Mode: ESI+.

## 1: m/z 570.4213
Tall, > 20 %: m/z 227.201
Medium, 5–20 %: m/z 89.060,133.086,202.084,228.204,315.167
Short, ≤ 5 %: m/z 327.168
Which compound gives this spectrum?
Likely CCCCCCCCCCCC(=O)OCCOCCOCCOCCOCCOCCOCCOCCO or a close isomer (C28H56O10, [M+NH4]+). Likely class: Fatty Acyls. Confidence 0.75. Retention 5.3 min.
Candidates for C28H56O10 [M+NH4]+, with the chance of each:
  CCCCCCCCCCCC(=O)OCCOCCOCCOCCOCCOCCOCCOCCO (75%)
  something else (25%)
Fragment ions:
  89.060 C4H9O2+
  133.086 C6H13O3+
  227.201 C14H27O2+
  315.167 C12H27O9+

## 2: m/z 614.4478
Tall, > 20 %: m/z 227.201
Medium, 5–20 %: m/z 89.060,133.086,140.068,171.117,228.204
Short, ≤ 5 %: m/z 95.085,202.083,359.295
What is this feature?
Tentatively CCCCCCCCCCCC(=O)OCCOCCOCCOCCOCCOCCOCCOCCOCCO or a related isomer (C30H60O11, [M+NH4]+). Likely class: Fatty Acyls. Confidence 0.60. Retention 5.4 min.
Candidates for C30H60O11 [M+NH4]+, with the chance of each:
  CCCCCCCCCCCC(=O)OCCOCCOCCOCCOCCOCCOCCOCCOCCO (60%)
  something else (40%)
Fragment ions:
  89.060 C4H9O2+
  133.086 C6H13O3+
  171.117 C13H15+
  227.201 C14H27O2+

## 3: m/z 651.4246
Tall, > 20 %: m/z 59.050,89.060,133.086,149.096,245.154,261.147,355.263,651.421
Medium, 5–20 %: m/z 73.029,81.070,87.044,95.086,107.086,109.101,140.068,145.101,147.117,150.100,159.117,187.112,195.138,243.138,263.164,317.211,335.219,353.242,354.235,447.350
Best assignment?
Tentative composition C40H59O7+. Another ion of the same compound would help confirm this. Confidence 0.70. Retention 5.4 min.
Fragment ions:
  59.050 C3H7O+
  73.029 C3H5O2+
  81.070 C6H9+
  87.044 C4H7O2+
  95.086 C7H11+
  107.086 C8H11+
  109.101 C8H13+
  145.101 C11H13+
  147.117 C11H15+
  149.096 C10H13O+
  159.117 C12H15+
  187.112 C13H15O+
  195.138 C12H19O2+
  243.138 C16H19O2+
  245.154 C16H21O2+
  261.147 C16H21O3+
  263.164 C16H23O3+
  317.211 C20H29O3+
  355.263 C24H35O2+
  447.350 C28H47O4+
  651.421 C40H59O7+ (precursor)

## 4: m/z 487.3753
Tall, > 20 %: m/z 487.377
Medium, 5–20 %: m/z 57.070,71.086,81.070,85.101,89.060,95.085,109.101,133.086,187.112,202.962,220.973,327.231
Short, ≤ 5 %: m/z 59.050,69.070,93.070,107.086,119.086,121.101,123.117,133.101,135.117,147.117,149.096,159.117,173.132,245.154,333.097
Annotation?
Tentative composition C31H51O4+. This scan alone may not settle the call. Confidence 0.72. Retention 5.4 min.
Fragment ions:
  57.070 C4H9+
  59.050 C3H7O+
  69.070 C5H9+
  71.086 C5H11+
  81.070 C6H9+
  85.101 C6H13+
  93.070 C7H9+
  95.085 C7H11+
  107.086 C8H11+
  109.101 C8H13+
  119.086 C9H11+
  123.117 C9H15+
  133.101 C10H13+
  135.117 C10H15+
  147.117 C11H15+
  149.096 C10H13O+
  159.117 C12H15+
  173.132 C13H17+
  187.112 C13H15O+
  245.154 C16H21O2+
  327.231 C22H31O2+ (C9H20O2 lost)
  487.377 C31H51O4+ (precursor)

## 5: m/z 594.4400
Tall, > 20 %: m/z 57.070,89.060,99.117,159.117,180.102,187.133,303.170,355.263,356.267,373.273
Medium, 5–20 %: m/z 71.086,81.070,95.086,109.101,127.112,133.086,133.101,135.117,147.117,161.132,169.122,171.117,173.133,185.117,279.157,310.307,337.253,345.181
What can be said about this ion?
Tentative composition C34H60NO7+. Confidence 0.52. Retention 5.4 min.
Fragment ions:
  57.070 C4H9+
  71.086 C5H11+
  81.070 C6H9+
  95.086 C7H11+
  99.117 C7H15+
  109.101 C8H13+
  127.112 C8H15O+
  133.101 C10H13+
  135.117 C10H15+
  147.117 C11H15+
  159.117 C12H15+
  161.132 C12H17+
  169.122 C10H17O2+
  171.117 C13H15+
  173.133 C13H17+
  180.102 C10H14NO2+
  185.117 C10H17O3+
  187.133 C10H19O3+
  373.273 C24H37O3+

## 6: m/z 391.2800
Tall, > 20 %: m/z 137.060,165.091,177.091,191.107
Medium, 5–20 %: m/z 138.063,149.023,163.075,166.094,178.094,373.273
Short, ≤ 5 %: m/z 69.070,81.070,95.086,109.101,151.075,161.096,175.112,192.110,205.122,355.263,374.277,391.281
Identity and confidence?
Ranked ion formulas (unconfirmed): C19H39N2O6+ (93% of fragment height). Retention 5.4 min.

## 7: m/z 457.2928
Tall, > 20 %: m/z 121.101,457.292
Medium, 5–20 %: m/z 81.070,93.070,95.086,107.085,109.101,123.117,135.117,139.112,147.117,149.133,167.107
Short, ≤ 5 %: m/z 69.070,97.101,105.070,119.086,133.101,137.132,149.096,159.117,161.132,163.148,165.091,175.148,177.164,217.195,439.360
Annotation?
Tentative composition C28H41O5+. This scan alone may not settle the call. Confidence 0.76. Retention 5.4 min.
Fragment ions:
  69.070 C5H9+
  81.070 C6H9+
  93.070 C7H9+
  95.086 C7H11+
  97.101 C7H13+
  105.070 C8H9+
  107.085 C8H11+
  109.101 C8H13+
  119.086 C9H11+
  123.117 C9H15+
  133.101 C10H13+
  135.117 C10H15+
  137.132 C10H17+
  139.112 C9H15O+
  147.117 C11H15+
  149.096 C10H13O+
  149.133 C11H17+
  159.117 C12H15+
  161.132 C12H17+
  163.148 C12H19+
  165.091 C10H13O2+
  167.107 C10H15O2+
  175.148 C13H19+
  177.164 C13H21+
  217.195 C16H25+
  457.292 C28H41O5+ (precursor)

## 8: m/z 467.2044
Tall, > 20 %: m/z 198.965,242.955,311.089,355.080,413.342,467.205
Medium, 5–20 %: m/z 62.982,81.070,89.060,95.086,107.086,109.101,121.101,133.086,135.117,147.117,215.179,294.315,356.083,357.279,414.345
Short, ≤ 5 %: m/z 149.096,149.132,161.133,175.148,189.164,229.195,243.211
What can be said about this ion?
Tentative composition C25H32NaO7+. Another ion of the same compound would help confirm this. Retention 5.4 min.

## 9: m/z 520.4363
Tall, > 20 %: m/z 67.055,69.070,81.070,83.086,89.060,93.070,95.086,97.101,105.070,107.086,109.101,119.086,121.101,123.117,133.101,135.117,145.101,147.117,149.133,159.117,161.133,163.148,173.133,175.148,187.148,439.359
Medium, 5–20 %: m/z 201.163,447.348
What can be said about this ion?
Tentative composition C32H58NO4+. This scan alone may not settle the call. Confidence 0.72. Retention 5.4 min.
Fragment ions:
  67.055 C5H7+
  69.070 C5H9+
  81.070 C6H9+
  83.086 C6H11+
  93.070 C7H9+
  95.086 C7H11+
  97.101 C7H13+
  105.070 C8H9+
  107.086 C8H11+
  109.101 C8H13+
  119.086 C9H11+
  123.117 C9H15+
  133.101 C10H13+
  135.117 C10H15+
  145.101 C11H13+
  147.117 C11H15+
  149.133 C11H17+
  159.117 C12H15+
  161.133 C12H17+
  163.148 C12H19+
  173.133 C13H17+
  175.148 C13H19+
  187.148 C14H19+
  201.163 C15H21+
  439.359 C30H47O2+ (C2H11NO2 lost)
  447.348 C28H47O4+ (C4H11N lost)

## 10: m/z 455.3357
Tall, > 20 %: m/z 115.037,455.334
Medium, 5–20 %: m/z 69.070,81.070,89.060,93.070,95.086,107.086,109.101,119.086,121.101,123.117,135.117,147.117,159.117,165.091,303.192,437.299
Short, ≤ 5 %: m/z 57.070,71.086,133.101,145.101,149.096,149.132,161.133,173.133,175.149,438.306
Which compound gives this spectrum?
Tentative composition C24H48NaO6+. Confidence 0.70. Retention 5.5 min.
Fragment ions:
  57.070 C4H9+
  69.070 C5H9+
  71.086 C5H11+
  81.070 C6H9+
  93.070 C7H9+
  95.086 C7H11+
  107.086 C8H11+
  109.101 C8H13+
  115.037 C3H8NaO3+
  119.086 C9H11+
  123.117 C9H15+
  133.101 C10H13+
  135.117 C10H15+
  145.101 C11H13+
  147.117 C11H15+
  149.096 C10H13O+
  149.132 C11H17+
  159.117 C12H15+
  161.133 C12H17+
  165.091 C10H13O2+
  173.133 C13H17+
  175.149 C13H19+
  455.334 C24H48NaO6+ (precursor)

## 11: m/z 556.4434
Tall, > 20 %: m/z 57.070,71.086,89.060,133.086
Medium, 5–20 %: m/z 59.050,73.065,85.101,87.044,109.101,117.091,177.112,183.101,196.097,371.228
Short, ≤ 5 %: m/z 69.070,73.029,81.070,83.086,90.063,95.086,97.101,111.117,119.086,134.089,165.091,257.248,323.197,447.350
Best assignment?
Likely Octaethylene glycol monododecyl ether, CCCCCCCCCCCCOCCOCCOCCOCCOCCOCCOCCOCCO or a close isomer (C28H58O9, [M+NH4]+). Likely class: Organooxygen compounds. Confidence 0.72. Retention 5.5 min.
Candidates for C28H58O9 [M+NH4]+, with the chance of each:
  Octaethylene glycol monododecyl ether, CCCCCCCCCCCCOCCOCCOCCOCCOCCOCCOCCOCCO (72%)
  something else (28%)
Fragment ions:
  57.070 C4H9+
  59.050 C3H7O+
  69.070 C5H9+
  71.086 C5H11+
  73.065 C4H9O+
  81.070 C6H9+
  85.101 C6H13+
  87.044 C4H7O2+
  89.060 C4H9O2+
  95.086 C7H11+
  109.101 C8H13+
  117.091 C6H13O2+
  133.086 C6H13O3+
  177.112 C8H17O4+
  183.101 C10H15O3+
  196.097 C10H14NO3+
  257.248 C16H33O2+
  371.228 C16H35O9+ (C12H27N lost)

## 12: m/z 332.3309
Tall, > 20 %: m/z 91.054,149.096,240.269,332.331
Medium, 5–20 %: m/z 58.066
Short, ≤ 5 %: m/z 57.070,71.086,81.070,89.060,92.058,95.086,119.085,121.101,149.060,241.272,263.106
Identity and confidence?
Likely Benzyl-dimethyl-tetradecylammonium, CCCCCCCCCCCCCC[N+](C)(C)Cc1ccccc1 or a close isomer (C23H42N, [M]+). Likely class: Benzene and substituted derivatives. Confidence 0.77. Retention 5.5 min.
Candidates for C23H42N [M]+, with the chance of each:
  Benzyl-dimethyl-tetradecylammonium, CCCCCCCCCCCCCC[N+](C)(C)Cc1ccccc1 (77%)
  something else (23%)
Fragment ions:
  57.070 C4H9+
  58.066 C3H8N+
  71.086 C5H11+
  91.054 C7H7+
  95.086 C7H11+
  119.085 C9H11+
  240.269 C16H34N+ (C7H8 lost)
  332.331 C23H42N+ (precursor)

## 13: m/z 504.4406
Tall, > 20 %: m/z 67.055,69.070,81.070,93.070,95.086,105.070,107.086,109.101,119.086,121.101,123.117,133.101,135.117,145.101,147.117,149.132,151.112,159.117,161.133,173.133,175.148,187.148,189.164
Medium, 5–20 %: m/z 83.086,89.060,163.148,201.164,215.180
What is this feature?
Ion C32H58NO3+, likely [M+NH4]+ of C32H54O3; structure open. Confidence 0.80. Retention 5.5 min.
Fragment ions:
  67.055 C5H7+
  69.070 C5H9+
  81.070 C6H9+
  83.086 C6H11+
  93.070 C7H9+
  95.086 C7H11+
  105.070 C8H9+
  107.086 C8H11+
  109.101 C8H13+
  119.086 C9H11+
  123.117 C9H15+
  133.101 C10H13+
  135.117 C10H15+
  145.101 C11H13+
  147.117 C11H15+
  149.132 C11H17+
  151.112 C10H15O+
  159.117 C12H15+
  161.133 C12H17+
  163.148 C12H19+
  173.133 C13H17+
  175.148 C13H19+
  187.148 C14H19+
  189.164 C14H21+
  201.164 C15H21+
  215.180 C16H23+

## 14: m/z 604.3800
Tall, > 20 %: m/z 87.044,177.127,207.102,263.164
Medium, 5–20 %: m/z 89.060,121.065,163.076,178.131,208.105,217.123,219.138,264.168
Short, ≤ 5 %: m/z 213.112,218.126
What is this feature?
[M+NH4]+ of C34H50O8, probably Cc1cc(CCC(=O)OCCOCCOCCOC(=O)CCc2cc(C)c(O)c(C(C)(C)C)c2)cc(C(C)(C)C)c1O. Likely class: Benzene and substituted derivatives. Confidence 0.85. Retention 5.5 min.
Candidates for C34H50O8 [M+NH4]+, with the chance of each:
  Cc1cc(CCC(=O)OCCOCCOCCOC(=O)CCc2cc(C)c(O)c(C(C)(C)C)c2)cc(C(C)(C)C)c1O (85%)
  something else (15%)
Fragment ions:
  87.044 C4H7O2+
  121.065 C8H9O+
  163.076 C10H11O2+
  177.127 C12H17O+ from *Cc1cc(C)c(O)c(C(C)(C)C)c1
  207.102 C12H15O3+
  217.123 C14H17O2+
  219.138 C14H19O2+ from *C(=O)CCc1cc(C)c(O)c(C(C)(C)C)c1
  263.164 C16H23O3+ from *CCOC(=O)CCc1cc(C)c(O)c(C(C)(C)C)c1

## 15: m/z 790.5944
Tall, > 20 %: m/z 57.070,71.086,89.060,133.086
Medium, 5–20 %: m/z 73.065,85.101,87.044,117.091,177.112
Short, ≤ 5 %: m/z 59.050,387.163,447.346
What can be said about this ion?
Ion C39H84NO14+, likely [M+NH4]+ of C39H80O14; structure open. Likely class: Organooxygen compounds. Confidence 0.89. Retention 5.5 min.
Candidates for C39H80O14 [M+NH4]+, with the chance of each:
  CCCCCCCCCCCCCOCCOCCOCCOCCOCCOCCOCCOCCOCCOCCOCCOCCOCCO (26%)
  CC(C)CCCCCCCCCCOCCOCCOCCOCCOCCOCCOCCOCCOCCOCCOCCOCCOCCO (5%)
  something else (69%)
Fragment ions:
  57.070 C4H9+
  59.050 C3H7O+
  71.086 C5H11+
  73.065 C4H9O+
  85.101 C6H13+
  87.044 C4H7O2+
  89.060 C4H9O2+
  117.091 C6H13O2+
  133.086 C6H13O3+
  177.112 C8H17O4+

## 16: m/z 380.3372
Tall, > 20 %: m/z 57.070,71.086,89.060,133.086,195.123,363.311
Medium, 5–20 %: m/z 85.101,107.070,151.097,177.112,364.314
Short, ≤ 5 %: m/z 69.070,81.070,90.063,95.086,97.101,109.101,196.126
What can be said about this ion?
Likely 3,6,9,12-Tetraoxatetracosan-1-ol, CCCCCCCCCCCCOCCOCCOCCOCCO or a close isomer (C20H42O5, [M+NH4]+). Likely class: Organooxygen compounds. Confidence 0.80. Retention 5.5 min.
Candidates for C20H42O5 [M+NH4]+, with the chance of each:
  3,6,9,12-Tetraoxatetracosan-1-ol, CCCCCCCCCCCCOCCOCCOCCOCCO (80%)
  2-[2-[2-[2-(3-methylundecoxy)ethoxy]ethoxy]ethoxy]ethanol, CCCCCCCCC(C)CCOCCOCCOCCOCCO (6%)
  something else (14%)
Fragment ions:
  57.070 C4H9+
  71.086 C5H11+
  85.101 C6H13+
  95.086 C7H11+
  97.101 C7H13+
  107.070 C4H11O3+
  109.101 C8H13+
  151.097 C6H15O4+
  195.123 C8H19O5+ (C12H27N lost)
  363.311 C20H43O5+ (NH3 lost)

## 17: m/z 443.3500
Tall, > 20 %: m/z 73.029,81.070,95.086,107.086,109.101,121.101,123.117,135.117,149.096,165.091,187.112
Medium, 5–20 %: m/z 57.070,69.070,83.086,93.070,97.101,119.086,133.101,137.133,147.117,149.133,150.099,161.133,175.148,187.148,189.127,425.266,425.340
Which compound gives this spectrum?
Tentative composition C29H47O3+. This scan alone may not settle the call. Confidence 0.86. Retention 5.5 min.
Fragment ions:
  57.070 C4H9+
  69.070 C5H9+
  73.029 C3H5O2+
  81.070 C6H9+
  83.086 C6H11+
  93.070 C7H9+
  95.086 C7H11+
  97.101 C7H13+
  107.086 C8H11+
  109.101 C8H13+
  119.086 C9H11+
  123.117 C9H15+
  133.101 C10H13+
  135.117 C10H15+
  137.133 C10H17+
  147.117 C11H15+
  149.096 C10H13O+
  149.133 C11H17+
  161.133 C12H17+
  165.091 C10H13O2+
  175.148 C13H19+
  187.112 C13H15O+
  187.148 C14H19+
  189.127 C13H17O+
  425.340 C29H45O2+ (H2O lost)

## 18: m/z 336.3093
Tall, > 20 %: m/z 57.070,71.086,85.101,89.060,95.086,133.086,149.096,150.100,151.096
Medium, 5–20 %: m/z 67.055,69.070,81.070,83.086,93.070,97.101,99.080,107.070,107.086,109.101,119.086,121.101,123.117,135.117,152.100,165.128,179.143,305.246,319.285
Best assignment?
Likely Triethylene Glycol Monododecyl Ether, CCCCCCCCCCCCOCCOCCOCCO or a close isomer (C18H38O4, [M+NH4]+). Likely class: Organooxygen compounds. Confidence 0.75. Retention 5.5 min.
Candidates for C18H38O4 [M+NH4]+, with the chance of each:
  Triethylene Glycol Monododecyl Ether, CCCCCCCCCCCCOCCOCCOCCO (75%)
  2-[2-[2-(10-methylundecoxy)ethoxy]ethoxy]ethanol, CC(C)CCCCCCCCCOCCOCCOCCO (3%)
  something else (22%)
Fragment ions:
  57.070 C4H9+
  67.055 C5H7+
  69.070 C5H9+
  71.086 C5H11+
  81.070 C6H9+
  83.086 C6H11+
  85.101 C6H13+
  93.070 C7H9+
  95.086 C7H11+
  97.101 C7H13+
  99.080 C6H11O+
  107.070 C4H11O3+
  107.086 C8H11+
  109.101 C8H13+
  119.086 C9H11+
  123.117 C9H15+
  135.117 C10H15+
  151.096 C6H15O4+ (C12H27N lost)
  165.128 C11H17O+ (C7H25NO3 lost)
  179.143 C12H19O+ (C6H23NO3 lost)
  319.285 C18H39O4+ (NH3 lost)

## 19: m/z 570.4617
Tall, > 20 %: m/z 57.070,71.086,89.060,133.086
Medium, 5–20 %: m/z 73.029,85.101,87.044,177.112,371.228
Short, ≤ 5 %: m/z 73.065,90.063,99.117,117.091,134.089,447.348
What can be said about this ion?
Tentatively CCCCCCCCCCCCCOCCOCCOCCOCCOCCOCCOCCOCCO or a related isomer (C29H60O9, [M+NH4]+). Likely class: Organooxygen compounds. Confidence 0.54. Retention 5.5 min.
Candidates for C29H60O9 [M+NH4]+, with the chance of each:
  CCCCCCCCCCCCCOCCOCCOCCOCCOCCOCCOCCOCCO (54%)
  CC(C)CCCCCCCCCCOCCOCCOCCOCCOCCOCCOCCOCCO (5%)
  CCCCCCCCCCCC(C)OCCOCCOCCOCCOCCOCCOCCOCCO (4%)
  something else (37%)
Fragment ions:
  57.070 C4H9+
  71.086 C5H11+
  73.029 C3H5O2+
  73.065 C4H9O+
  85.101 C6H13+
  87.044 C4H7O2+
  89.060 C4H9O2+
  117.091 C6H13O2+
  133.086 C6H13O3+
  177.112 C8H17O4+
  371.228 C16H35O9+ (C13H29N lost)

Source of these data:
Species: Rattus norvegicus
Instrument: Q Exactive
Preparation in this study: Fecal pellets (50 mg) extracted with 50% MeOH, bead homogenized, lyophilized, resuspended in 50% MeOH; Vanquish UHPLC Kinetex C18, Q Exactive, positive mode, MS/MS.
Material: feces
Title: ONR RatStudy
Tags: Sleep Deprivation
